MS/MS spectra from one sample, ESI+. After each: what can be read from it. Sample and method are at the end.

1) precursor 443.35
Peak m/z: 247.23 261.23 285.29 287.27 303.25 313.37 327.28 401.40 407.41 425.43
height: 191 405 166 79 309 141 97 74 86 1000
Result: Ion formula probably C29H47O3+. This spectrum alone may not be enough to confirm it. RT 3122 s. CE 35.

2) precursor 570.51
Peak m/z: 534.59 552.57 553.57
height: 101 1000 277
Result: Ion formula probably C34H68NO5+. This spectrum alone may not be enough to confirm it. RT 3209 s. CE 35.

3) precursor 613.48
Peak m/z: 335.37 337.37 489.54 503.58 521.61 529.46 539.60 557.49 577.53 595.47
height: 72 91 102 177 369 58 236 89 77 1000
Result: Ion formula probably C39H65O5+. RT 3239 s. CE 35.

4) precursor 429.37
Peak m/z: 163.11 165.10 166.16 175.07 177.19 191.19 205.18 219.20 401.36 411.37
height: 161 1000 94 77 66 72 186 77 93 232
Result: Ion formula probably C29H49O2+. This spectrum alone may not be enough to confirm it. RT 3323 s. CE 35.

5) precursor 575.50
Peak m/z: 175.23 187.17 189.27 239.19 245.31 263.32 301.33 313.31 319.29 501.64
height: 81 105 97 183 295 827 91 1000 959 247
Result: Ion formula probably C37H67O4+. This spectrum alone may not be enough to confirm it. RT 3419 s. CE 35.

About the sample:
Listed for the study as a whole: Medicago truncatula, blank sample
Acquired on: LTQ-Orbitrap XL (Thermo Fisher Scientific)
Sample metadata: organism: Medicago truncatula; treatment: 34S-labeled; cultivar: Jemalong A17; tissue: shoot
Data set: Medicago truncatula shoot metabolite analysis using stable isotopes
